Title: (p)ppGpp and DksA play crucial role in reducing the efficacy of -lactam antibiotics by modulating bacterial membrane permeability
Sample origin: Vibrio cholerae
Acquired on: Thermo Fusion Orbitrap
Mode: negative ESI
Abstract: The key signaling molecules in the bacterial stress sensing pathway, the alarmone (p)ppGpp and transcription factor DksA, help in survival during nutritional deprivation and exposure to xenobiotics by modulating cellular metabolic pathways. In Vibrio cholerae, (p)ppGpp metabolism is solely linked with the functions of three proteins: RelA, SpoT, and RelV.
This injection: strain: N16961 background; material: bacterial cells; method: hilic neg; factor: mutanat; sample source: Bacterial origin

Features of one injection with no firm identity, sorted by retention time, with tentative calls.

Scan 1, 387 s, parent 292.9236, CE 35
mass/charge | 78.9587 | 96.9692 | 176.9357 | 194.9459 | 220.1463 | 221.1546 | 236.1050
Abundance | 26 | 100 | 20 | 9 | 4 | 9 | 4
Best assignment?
Reads as inorganic or metal-containing ion. Estimated probability 0.80.

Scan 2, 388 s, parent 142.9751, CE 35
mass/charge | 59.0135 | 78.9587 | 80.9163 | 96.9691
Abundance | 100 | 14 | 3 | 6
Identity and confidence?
No confident match or formula. The spectrum may be mixed.

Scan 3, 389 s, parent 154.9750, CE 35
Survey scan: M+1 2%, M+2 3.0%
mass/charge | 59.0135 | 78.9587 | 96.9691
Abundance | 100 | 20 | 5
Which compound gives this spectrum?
Tentatively 2-Phosphoglycolic Acid, O=C(O)COP(=O)(O)O (C2H5O6P, [M-H]-). Estimated probability 0.69.
Peak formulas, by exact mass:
- m/z 59.0135 C2H3O2- (HO4P lost)
- m/z 78.9587 O3P- (C2H4O3 lost)
- m/z 96.9691 H2O4P- (C2H2O2 lost)
Structure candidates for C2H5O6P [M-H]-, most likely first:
- 2-Phosphoglycolic Acid, O=C(O)COP(=O)(O)O (0.69)
- something else (0.31)

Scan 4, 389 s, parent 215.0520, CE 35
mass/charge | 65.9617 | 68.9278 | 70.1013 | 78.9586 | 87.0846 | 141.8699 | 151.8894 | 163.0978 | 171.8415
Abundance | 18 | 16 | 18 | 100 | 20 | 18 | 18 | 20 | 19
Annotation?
Composition C5H13NO6P-; not identified further. The selected precursor is its M+1 isotope peak. The spectrum may be mixed.

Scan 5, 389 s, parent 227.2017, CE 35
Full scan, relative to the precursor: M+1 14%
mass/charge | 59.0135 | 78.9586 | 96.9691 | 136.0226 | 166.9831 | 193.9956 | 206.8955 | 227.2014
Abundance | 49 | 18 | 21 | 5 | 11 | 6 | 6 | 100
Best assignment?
Likely formula C14H28O2 ([M-H]-, ion C14H27O2-).

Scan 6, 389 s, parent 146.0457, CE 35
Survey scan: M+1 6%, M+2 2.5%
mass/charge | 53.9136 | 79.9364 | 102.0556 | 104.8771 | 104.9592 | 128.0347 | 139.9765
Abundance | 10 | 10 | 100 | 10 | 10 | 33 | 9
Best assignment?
Likely glutamic acid, NC(CCC(=O)O)C(=O)O (C5H9NO4, [M-H]-). This scan alone may not settle the call. Estimated probability 0.84.
Peak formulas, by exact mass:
- m/z 102.0556 C4H8NO2- (CO2 lost)
- m/z 128.0347 C5H6NO3- (H2O lost)
Structure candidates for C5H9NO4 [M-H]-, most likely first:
- glutamic acid, NC(CCC(=O)O)C(=O)O (0.84)
- something else (0.16)

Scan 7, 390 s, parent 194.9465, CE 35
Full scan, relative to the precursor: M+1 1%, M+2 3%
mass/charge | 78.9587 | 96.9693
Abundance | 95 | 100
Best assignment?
Reads as inorganic or metal-containing ion. Estimated probability 0.80.

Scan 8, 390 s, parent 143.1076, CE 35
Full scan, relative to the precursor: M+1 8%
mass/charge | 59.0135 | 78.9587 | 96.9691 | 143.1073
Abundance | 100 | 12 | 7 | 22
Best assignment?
Likely formula C8H16O2 ([M-H]-, ion C8H15O2-). This scan alone may not settle the call. Estimated probability 0.74.
Peak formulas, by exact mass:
- m/z 59.0135 C2H3O2- (C6H12 lost)
- m/z 143.1073 C8H15O2- (precursor)
Structure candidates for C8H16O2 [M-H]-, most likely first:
- Hexyl acetate, CCCCCCOC(C)=O (0.16)
- octanoate, CCCCCCCC(=O)O (0.09)
- something else (0.75)

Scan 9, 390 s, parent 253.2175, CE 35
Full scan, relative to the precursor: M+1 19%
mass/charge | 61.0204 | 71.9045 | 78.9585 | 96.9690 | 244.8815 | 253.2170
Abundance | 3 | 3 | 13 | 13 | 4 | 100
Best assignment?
Ion formula probably C16H29O2-.

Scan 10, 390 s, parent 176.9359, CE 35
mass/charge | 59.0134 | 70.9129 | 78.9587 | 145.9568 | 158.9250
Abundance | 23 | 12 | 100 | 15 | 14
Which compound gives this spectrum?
Mass differences fit H2O to 158.9250, H3PO4 to 78.9587.

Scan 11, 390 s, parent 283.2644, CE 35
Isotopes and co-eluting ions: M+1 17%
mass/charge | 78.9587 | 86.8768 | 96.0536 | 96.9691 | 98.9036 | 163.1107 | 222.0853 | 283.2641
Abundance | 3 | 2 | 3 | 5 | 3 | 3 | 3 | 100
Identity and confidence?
Ion formula probably C18H35O2-.

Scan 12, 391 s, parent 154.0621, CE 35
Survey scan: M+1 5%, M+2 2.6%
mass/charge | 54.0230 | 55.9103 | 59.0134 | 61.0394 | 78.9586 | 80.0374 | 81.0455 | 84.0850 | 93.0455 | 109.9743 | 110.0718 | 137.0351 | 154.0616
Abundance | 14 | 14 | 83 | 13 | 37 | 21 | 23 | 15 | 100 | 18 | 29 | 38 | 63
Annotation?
Likely histidine, NC(Cc1c[nH]cn1)C(=O)O (C6H9N3O2, [M-H]-). Estimated probability 0.87.
Peak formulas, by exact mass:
- m/z 59.0134 C2H3O2- acetate or sugar cross-ring ion
- m/z 80.0374 C4H4N2-•
- m/z 81.0455 C4H5N2- (C2H3NO2 lost)
- m/z 93.0455 C5H5N2- (CH3NO2 lost)
- m/z 110.0718 C5H8N3- (CO2 lost)
- m/z 137.0351 C6H5N2O2- (NH3 lost)
- m/z 154.0616 C6H8N3O2- (precursor)
Structure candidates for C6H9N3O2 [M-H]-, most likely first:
- histidine, NC(Cc1c[nH]cn1)C(=O)O (0.87)
- something else (0.13)

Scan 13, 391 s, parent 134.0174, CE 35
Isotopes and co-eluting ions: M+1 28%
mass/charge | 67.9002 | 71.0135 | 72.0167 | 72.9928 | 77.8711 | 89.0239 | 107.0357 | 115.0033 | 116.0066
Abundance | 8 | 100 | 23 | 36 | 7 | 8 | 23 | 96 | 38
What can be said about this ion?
Likely formula C4H6O5 ([M-H]-, ion C4H5O5-). The selected precursor is its M+1 isotope peak. Estimated probability 0.81.

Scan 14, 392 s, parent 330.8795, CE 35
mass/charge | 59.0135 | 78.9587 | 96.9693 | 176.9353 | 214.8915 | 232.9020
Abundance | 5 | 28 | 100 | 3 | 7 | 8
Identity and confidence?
Reads as inorganic or metal-containing ion. Estimated probability 0.80.

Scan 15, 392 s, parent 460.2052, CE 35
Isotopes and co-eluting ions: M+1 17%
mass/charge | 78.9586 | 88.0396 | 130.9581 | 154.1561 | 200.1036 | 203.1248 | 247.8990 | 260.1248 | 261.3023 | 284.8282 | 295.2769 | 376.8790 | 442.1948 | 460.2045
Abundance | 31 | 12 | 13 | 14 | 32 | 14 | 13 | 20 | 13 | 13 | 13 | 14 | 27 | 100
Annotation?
Composition C18H30N5O9-; not identified further. This scan alone may not settle the call.

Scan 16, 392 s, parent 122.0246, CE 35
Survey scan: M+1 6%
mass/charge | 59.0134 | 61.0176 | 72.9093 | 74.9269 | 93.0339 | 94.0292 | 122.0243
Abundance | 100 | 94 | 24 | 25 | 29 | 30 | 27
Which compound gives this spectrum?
Likely formula C6H5NO2 ([M-H]-, ion C6H4NO2-).

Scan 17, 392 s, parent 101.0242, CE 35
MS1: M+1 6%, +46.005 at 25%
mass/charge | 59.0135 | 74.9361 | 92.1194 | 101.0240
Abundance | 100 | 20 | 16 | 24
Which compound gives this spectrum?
Likely formula C4H6O3 ([M-H]-, ion C4H5O3-). Estimated probability 0.83.
Peak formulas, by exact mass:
- m/z 59.0135 C2H3O2- (C2H2O lost)
- m/z 101.0240 C4H5O3- (precursor)
Structure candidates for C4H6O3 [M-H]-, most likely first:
- Acetic anhydride, CC(=O)OC(C)=O (0.25)
- something else (0.75)

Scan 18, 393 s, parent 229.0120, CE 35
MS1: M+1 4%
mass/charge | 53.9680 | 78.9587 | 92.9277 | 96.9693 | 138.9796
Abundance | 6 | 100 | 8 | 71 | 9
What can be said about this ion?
Tentatively Ribose-5-phosphate, O=CC(O)C(O)C(O)COP(=O)(O)O (C5H11O8P, [M-H]-). Estimated probability 0.59.
Peak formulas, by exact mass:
- m/z 78.9587 O3P-
- m/z 96.9693 H2O4P-
- m/z 138.9796 C2H4O5P- (C3H6O3 lost)
Structure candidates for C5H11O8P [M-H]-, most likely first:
- Ribose-5-phosphate, O=CC(O)C(O)C(O)COP(=O)(O)O (0.59)
- Ribose 5-phosphate, O=P(O)(O)OCC1OC(O)C(O)C1O (0.08)
- something else (0.33)

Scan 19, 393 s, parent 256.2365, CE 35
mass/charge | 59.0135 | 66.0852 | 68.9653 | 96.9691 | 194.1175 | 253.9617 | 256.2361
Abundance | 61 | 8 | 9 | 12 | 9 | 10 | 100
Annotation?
Likely formula C16H32O2 ([M-H]-, ion C16H31O2-). The selected precursor is its M+1 isotope peak. Estimated probability 0.89.
